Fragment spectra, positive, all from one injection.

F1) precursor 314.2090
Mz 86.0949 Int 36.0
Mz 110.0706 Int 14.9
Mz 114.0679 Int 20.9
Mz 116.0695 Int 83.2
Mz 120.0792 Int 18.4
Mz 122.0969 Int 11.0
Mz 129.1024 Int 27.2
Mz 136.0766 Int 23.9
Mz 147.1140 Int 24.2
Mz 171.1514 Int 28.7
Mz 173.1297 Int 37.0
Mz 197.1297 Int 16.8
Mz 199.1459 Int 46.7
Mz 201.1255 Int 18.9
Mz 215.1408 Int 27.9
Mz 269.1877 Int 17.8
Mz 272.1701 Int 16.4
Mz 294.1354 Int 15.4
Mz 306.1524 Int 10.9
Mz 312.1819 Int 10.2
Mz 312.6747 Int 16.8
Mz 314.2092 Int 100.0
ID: Ion formula C15H28N3O4+; adduct and structure open. A better scan would help confirm this. Retention time: 2.0 min.

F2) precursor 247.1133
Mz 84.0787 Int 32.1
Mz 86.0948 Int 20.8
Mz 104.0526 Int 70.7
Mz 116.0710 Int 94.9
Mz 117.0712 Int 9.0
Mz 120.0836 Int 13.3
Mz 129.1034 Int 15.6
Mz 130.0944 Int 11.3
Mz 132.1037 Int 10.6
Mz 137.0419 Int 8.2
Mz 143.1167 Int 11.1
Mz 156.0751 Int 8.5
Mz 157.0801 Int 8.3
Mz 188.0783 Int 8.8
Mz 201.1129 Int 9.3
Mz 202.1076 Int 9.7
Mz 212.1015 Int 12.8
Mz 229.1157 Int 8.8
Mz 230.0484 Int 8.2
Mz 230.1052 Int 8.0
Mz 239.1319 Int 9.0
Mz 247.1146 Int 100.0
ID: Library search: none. Formula: undetermined. Small ions: 116.0710 C5H10NO2+. Retention time: 1.7 min.

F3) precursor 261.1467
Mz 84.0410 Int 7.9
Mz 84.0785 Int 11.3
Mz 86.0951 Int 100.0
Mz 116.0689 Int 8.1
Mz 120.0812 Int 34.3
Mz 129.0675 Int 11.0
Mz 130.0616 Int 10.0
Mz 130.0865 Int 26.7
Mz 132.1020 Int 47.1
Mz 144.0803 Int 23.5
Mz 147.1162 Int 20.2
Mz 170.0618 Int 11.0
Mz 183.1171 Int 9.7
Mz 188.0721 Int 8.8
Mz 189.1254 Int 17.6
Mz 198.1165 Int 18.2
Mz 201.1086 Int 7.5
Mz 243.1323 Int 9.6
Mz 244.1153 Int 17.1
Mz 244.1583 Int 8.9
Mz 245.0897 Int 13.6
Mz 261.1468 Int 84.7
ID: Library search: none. Formula: undetermined. Small ions: 147.1162 C11H15+, 130.0865 C6H12NO2+. Retention time: 1.9 min.

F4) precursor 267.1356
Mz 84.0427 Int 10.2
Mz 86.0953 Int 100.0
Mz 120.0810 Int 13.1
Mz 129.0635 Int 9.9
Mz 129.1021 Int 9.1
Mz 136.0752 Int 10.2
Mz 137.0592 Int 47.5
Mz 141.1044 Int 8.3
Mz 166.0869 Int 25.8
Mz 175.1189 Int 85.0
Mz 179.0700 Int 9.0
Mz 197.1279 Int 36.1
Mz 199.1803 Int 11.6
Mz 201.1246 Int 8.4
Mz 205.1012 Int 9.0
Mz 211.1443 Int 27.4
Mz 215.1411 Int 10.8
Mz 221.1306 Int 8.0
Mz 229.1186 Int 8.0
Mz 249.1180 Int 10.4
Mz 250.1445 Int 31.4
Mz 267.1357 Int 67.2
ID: Tentative composition C13H19N2O4+. Retention time: 1.9 min.

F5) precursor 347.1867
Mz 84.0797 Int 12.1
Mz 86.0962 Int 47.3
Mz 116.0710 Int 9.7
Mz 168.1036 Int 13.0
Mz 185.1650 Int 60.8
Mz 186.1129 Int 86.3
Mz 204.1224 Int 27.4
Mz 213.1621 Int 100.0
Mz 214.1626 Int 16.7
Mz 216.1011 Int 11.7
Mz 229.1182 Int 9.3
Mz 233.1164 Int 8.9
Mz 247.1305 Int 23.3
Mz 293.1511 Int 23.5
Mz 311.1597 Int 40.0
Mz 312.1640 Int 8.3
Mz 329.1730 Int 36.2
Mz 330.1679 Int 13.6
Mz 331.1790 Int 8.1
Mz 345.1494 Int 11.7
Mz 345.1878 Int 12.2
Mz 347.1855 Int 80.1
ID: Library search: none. Formula: undetermined. Small ions: 116.0710 C5H10NO2+, 86.0962 C5H12N+. Retention time: 1.8 min.

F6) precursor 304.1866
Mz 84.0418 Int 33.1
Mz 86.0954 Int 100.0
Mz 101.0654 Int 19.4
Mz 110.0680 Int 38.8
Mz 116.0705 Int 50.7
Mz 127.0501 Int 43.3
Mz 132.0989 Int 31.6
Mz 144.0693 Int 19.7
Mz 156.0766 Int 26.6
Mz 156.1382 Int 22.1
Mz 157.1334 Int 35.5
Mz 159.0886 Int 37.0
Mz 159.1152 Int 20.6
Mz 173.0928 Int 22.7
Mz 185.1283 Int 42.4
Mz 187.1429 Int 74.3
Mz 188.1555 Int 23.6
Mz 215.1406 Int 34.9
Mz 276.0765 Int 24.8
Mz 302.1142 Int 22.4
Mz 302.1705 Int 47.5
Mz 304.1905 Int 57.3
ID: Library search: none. Formula: undetermined. Small ions: 156.0766 C6H10N3O2+, 127.0501 C5H7N2O2+, 116.0705 C5H10NO2+. Retention time: 1.7 min.

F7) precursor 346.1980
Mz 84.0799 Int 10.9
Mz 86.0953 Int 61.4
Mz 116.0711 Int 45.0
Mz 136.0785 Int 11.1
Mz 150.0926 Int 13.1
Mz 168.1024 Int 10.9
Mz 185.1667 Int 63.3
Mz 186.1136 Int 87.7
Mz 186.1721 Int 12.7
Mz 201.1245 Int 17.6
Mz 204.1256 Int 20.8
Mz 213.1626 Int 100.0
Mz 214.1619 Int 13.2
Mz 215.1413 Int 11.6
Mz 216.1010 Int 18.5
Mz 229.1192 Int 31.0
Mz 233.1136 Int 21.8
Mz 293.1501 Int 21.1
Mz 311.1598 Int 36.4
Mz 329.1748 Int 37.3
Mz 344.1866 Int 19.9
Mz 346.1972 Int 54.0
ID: Likely formula C15H27N3O6 ([M+H]+, ion C15H28N3O6+). Retention time: 1.8 min.

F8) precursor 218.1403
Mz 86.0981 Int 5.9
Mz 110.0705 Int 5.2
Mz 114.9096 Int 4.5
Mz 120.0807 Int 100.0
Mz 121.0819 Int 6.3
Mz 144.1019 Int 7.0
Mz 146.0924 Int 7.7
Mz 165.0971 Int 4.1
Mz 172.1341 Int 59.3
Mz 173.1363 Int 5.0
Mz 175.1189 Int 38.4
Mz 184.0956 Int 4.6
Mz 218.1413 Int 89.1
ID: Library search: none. Formula: undetermined. Losses from the precursor: CH2O2 to 172.1341. Small ions: 172.1341 C9H18NO2+. Retention time: 2.0 min.

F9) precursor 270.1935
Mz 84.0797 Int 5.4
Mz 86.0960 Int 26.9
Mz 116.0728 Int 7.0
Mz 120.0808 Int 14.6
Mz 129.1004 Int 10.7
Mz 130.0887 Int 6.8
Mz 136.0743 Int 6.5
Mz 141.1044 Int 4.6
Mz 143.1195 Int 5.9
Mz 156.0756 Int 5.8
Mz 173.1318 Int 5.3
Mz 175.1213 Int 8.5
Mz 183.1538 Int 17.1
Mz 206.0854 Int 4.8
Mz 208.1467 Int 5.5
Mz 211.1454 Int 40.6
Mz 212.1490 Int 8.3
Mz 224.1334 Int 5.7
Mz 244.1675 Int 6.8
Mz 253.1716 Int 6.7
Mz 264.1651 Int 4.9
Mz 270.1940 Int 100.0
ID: Tentative composition C12H24N5O2+. Retention time: 1.9 min.

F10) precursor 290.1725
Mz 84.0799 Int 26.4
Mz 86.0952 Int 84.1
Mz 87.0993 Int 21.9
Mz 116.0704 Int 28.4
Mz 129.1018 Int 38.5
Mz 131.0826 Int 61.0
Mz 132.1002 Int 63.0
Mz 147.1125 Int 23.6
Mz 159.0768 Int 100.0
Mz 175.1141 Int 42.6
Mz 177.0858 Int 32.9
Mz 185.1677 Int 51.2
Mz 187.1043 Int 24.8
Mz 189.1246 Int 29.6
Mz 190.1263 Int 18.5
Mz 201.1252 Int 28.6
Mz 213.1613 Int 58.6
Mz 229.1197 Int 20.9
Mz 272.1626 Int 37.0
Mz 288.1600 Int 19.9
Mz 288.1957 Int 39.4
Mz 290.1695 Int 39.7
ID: Ion formula C12H24N3O5+; adduct and structure open. A better scan would help confirm this. Retention time: 1.8 min.

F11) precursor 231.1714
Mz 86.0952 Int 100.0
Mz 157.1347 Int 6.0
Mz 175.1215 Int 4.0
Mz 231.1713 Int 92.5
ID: Ion formula C11H23N2O3+; adduct and structure open. A better scan would help confirm this. Retention time: 1.8 min.

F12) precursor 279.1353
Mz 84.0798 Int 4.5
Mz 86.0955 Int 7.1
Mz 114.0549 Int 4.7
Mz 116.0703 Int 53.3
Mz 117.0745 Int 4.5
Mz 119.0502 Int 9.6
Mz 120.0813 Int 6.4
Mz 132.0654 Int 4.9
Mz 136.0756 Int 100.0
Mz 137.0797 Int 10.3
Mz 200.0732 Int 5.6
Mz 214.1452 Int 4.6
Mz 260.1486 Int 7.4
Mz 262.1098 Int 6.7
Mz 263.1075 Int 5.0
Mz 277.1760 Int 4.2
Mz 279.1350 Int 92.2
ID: [M+H]+ of C14H18N2O4; a weak lead is tyrosyl-proline, NC(Cc1ccc(O)cc1)C(=O)N1CCCC1C(=O)O or something close to it. A better scan would help confirm this. Estimated probability 0.52. Retention time: 1.8 min.
Candidates for C14H18N2O4 [M+H]+, with the chance of each: tyrosyl-proline, NC(Cc1ccc(O)cc1)C(=O)N1CCCC1C(=O)O: 0.52 | prolyltyrosine, O=C(O)C(Cc1ccc(O)cc1)NC(=O)C1CCCN1: 0.03 | something else: 0.45
Annotated peaks: m/z 279.1350 C14H19N2O4+ (precursor) | m/z 136.0756 C8H10NO+ | m/z 132.0654 C5H10NO3+ | m/z 120.0813 C8H10N+ | m/z 119.0502 C8H7O+ | m/z 116.0703 C5H10NO2+ | m/z 114.0549 C5H8NO2+

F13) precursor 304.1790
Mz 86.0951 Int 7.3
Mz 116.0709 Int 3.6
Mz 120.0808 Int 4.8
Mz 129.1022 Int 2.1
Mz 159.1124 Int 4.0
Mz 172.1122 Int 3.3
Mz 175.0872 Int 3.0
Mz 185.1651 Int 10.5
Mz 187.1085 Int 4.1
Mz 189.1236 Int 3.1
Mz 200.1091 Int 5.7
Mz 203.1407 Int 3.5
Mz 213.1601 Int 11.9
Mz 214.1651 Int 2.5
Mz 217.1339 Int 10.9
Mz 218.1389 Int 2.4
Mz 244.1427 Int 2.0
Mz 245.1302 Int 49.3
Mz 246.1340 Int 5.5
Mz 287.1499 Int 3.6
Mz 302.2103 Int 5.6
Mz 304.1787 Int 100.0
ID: Likely formula C15H21N5O2 ([M+H]+, ion C15H22N5O2+). Estimated probability 0.78. Retention time: 1.9 min.
Candidates for C15H21N5O2 [M+H]+, with the chance of each: N=C(N)NCCCC1NC(=O)C(Cc2ccccc2)NC1=O: 0.43 | something else: 0.57
Annotated peaks: m/z 304.1787 C15H22N5O2+ (precursor) | m/z 287.1499 C15H19N4O2+ | m/z 245.1302 C14H17N2O2+ | m/z 217.1339 C13H17N2O+ | m/z 175.0872 C10H11N2O+ | m/z 172.1122 C12H14N+ | m/z 159.1124 C7H15N2O2+ | m/z 129.1022 C6H13N2O+ | m/z 120.0808 C8H10N+ | m/z 116.0709 C5H10NO2+

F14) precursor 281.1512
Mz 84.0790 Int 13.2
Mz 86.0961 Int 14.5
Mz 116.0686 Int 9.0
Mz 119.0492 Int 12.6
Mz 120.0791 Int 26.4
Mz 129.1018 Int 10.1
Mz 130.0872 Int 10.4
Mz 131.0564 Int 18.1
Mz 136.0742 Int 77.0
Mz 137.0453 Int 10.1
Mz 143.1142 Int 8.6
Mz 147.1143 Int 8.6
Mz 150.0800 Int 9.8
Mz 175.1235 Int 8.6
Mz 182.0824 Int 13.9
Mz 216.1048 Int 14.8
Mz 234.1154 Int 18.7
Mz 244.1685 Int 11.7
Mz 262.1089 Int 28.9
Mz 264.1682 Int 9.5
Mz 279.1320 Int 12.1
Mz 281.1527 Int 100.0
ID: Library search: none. Formula: undetermined. Small ions: 130.0872 C6H12NO2+, 86.0961 C5H12N+. Retention time: 1.7 min.

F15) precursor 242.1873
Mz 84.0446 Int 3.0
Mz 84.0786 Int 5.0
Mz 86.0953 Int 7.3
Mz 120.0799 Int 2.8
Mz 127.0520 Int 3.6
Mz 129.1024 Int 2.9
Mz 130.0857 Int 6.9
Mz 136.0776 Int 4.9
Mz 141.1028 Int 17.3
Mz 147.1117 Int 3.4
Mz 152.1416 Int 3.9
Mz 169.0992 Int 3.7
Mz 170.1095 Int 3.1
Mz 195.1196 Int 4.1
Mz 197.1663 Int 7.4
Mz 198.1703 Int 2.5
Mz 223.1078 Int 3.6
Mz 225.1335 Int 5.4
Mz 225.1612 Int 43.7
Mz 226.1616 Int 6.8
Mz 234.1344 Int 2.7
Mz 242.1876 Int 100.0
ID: Tentative composition C12H24N3O2+. Estimated probability 0.83. Retention time: 1.8 min.
Annotated peaks: m/z 242.1876 C12H24N3O2+ (precursor) | m/z 225.1612 C12H21N2O2+ | m/z 141.1028 C7H13N2O+ | m/z 130.0857 C6H12NO2+ | m/z 129.1024 C6H13N2O+ | m/z 84.0446 C4H6NO+

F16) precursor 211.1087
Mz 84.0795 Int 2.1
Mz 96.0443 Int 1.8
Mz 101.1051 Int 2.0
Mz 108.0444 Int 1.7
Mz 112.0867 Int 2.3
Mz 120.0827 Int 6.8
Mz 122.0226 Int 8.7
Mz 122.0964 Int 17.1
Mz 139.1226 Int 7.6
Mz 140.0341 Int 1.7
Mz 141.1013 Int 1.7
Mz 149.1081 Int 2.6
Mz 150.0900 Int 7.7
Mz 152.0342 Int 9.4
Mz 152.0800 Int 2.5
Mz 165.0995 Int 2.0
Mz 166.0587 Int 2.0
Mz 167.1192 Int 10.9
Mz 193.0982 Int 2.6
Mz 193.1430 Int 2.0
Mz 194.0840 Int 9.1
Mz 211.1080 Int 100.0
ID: Tentative composition C10H15N2O3+. A better scan would help confirm this. Retention time: 2.0 min.

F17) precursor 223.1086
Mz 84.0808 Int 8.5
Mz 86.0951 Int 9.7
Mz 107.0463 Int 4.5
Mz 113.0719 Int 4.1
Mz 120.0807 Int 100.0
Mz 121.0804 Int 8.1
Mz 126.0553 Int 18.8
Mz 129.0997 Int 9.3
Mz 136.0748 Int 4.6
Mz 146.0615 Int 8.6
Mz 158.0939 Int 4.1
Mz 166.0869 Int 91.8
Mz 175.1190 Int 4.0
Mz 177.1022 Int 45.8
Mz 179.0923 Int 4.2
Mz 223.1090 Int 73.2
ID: [M+H]+ of C11H14N2O3; probably Glycyl-phenylalanine, NCC(=O)NC(Cc1ccccc1)C(=O)O or a near isomer. Class: Carboxylic acids and derivatives. Estimated probability 0.89. Retention time: 1.8 min.
Candidates for C11H14N2O3 [M+H]+, with the chance of each: Glycyl-phenylalanine, NCC(=O)NC(Cc1ccccc1)C(=O)O: 0.89 | something else: 0.11
Annotated peaks: m/z 223.1090 C11H15N2O3+ (precursor) | m/z 177.1022 C10H13N2O+ | m/z 166.0869 C9H12NO2+ | m/z 126.0553 C6H8NO2+ | m/z 120.0807 C8H10N+ | m/z 113.0719 C5H9N2O+ | m/z 107.0463 C2H7N2O3+ | m/z 84.0808 C5H10N+

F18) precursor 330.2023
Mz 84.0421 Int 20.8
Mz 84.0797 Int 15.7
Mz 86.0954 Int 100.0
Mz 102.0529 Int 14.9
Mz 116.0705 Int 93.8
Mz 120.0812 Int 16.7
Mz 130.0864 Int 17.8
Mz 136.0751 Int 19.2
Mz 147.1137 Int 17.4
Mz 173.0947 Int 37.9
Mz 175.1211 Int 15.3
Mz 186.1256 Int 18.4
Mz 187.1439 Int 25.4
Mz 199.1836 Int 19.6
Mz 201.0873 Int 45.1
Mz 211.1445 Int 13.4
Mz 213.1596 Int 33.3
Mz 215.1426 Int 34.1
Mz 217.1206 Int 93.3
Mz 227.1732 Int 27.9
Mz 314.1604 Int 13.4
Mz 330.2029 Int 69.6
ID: Likely formula C15H27N3O5 ([M+H]+, ion C15H28N3O5+). A better scan would help confirm this. Estimated probability 0.81. Retention time: 1.9 min.
Candidates for C15H27N3O5 [M+H]+, with the chance of each: Thr-Ile-Pro, CCC(C)C(NC(=O)C(N)C(C)O)C(=O)N1CCCC1C(=O)O: 0.06 | Thr-Leu-Pro, CC(C)CC(NC(=O)C(N)C(C)O)C(=O)N1CCCC1C(=O)O: 0.04 | Ile-Thr-Pro, CCC(C)C(N)C(=O)NC(C(=O)N1CCCC1C(=O)O)C(C)O: 0.04 | Leu-Thr-Pro, CC(C)CC(N)C(=O)NC(C(=O)N1CCCC1C(=O)O)C(C)O: 0.03 | something else: 0.83
Annotated peaks: m/z 330.2029 C15H28N3O5+ (precursor) | m/z 217.1206 C12H15N3O+• | m/z 215.1426 C13H17N3+• | m/z 213.1596 C11H21N2O2+ | m/z 211.1445 C11H19N2O2+ | m/z 201.0873 C8H13N2O4+ | m/z 187.1439 C9H19N2O2+ | m/z 173.0947 C10H11N3+• | m/z 147.1137 C6H15N2O2+ | m/z 136.0751 C8H10NO+ | m/z 130.0864 C6H12NO2+ | m/z 120.0812 C8H10N+ | m/z 116.0705 C5H10NO2+

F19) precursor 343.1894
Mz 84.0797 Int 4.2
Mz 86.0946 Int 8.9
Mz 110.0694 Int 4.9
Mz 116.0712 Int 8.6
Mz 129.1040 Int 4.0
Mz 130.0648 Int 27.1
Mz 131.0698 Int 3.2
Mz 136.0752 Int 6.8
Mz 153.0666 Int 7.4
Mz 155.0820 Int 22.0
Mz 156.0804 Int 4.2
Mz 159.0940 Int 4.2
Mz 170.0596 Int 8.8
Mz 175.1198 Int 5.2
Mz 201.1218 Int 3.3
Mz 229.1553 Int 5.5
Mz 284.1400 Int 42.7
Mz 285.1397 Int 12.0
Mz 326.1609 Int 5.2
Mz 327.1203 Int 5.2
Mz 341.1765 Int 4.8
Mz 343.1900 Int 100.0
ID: Tentative composition C17H23N6O2+. Estimated probability 0.57. Retention time: 1.9 min.
Candidates for C17H22N6O2 [M+H]+, with the chance of each: NC(N)=NCCCC1NC(=O)C(Cc2c[nH]c3ccccc23)NC1=O: 0.10 | something else: 0.90
Annotated peaks: m/z 343.1900 C17H23N6O2+ (precursor) | m/z 326.1609 C17H20N5O2+ | m/z 284.1400 C16H18N3O2+ | m/z 175.1198 C6H15N4O2+ | m/z 170.0596 C11H8NO+ | m/z 156.0804 C11H10N+ | m/z 155.0820 C7H11N2O2+ | m/z 153.0666 C7H9N2O2+ | m/z 136.0752 C8H10NO+ | m/z 130.0648 C9H8N+ | m/z 116.0712 C5H10NO2+

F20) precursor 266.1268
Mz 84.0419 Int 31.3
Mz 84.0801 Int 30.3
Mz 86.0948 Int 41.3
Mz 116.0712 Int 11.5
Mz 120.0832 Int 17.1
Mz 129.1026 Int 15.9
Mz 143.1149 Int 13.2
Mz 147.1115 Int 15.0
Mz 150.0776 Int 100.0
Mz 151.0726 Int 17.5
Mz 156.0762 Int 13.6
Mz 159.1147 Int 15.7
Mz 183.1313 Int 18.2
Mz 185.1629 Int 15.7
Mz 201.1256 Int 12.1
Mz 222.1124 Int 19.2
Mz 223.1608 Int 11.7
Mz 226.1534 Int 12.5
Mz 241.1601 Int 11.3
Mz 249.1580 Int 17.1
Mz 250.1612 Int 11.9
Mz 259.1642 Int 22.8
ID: Tentative composition C11H16N5O3+. A better scan would help confirm this. Retention time: 1.8 min.

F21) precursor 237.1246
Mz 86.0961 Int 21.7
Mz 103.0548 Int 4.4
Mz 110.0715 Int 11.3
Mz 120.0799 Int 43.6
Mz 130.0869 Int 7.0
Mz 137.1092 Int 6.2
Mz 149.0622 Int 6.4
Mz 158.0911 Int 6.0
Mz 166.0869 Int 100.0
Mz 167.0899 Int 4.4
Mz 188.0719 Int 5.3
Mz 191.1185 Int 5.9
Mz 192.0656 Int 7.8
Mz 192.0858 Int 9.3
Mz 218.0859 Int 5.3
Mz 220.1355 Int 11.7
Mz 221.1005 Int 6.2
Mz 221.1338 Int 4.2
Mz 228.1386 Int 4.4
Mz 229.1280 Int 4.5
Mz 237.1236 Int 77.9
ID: Likely formula C12H16N2O3 ([M+H]+, ion C12H17N2O3+). A better scan would help confirm this. Estimated probability 0.82. Retention time: 1.9 min.
Candidates for C12H16N2O3 [M+H]+, with the chance of each: Ala-phe, CC(N)C(=O)NC(Cc1ccccc1)C(=O)O: 0.20 | beta-Ala-Phe, NCCC(=O)NC(Cc1ccccc1)C(=O)O: 0.13 | something else: 0.67
Annotated peaks: m/z 237.1236 C12H17N2O3+ (precursor) | m/z 192.0656 C10H10NO3+ | m/z 191.1185 C11H15N2O+ | m/z 188.0719 C11H10NO2+ | m/z 166.0869 C9H12NO2+ | m/z 130.0869 C6H12NO2+ | m/z 103.0548 C8H7+ | m/z 86.0961 C5H12N+

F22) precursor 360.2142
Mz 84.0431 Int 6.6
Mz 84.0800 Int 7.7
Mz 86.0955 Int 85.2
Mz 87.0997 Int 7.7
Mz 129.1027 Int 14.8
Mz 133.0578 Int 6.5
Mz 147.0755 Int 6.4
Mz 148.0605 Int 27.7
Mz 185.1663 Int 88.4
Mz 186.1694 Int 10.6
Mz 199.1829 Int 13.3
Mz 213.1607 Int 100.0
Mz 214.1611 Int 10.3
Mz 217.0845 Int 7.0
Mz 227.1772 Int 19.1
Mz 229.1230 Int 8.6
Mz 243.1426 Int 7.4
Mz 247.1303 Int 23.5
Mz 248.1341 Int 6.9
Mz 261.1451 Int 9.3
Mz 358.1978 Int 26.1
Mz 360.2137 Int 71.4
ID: Ion formula C16H30N3O6+; adduct and structure open. A better scan would help confirm this. Retention time: 1.8 min.

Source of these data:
Sample origin: Mus musculus
Acquired on: maXis
Study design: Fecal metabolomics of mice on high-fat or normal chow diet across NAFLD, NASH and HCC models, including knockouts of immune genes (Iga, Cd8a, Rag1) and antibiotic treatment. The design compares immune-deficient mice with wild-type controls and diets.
Strain: C57Bl/6
Time: 6 months
Method: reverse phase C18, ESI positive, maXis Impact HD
Treatment: normal chow diet
Genotype: Iga knockout
Antibiotics: none
Material: feces
Extract: ethanol-water (9:1)
Health: no IgA
Data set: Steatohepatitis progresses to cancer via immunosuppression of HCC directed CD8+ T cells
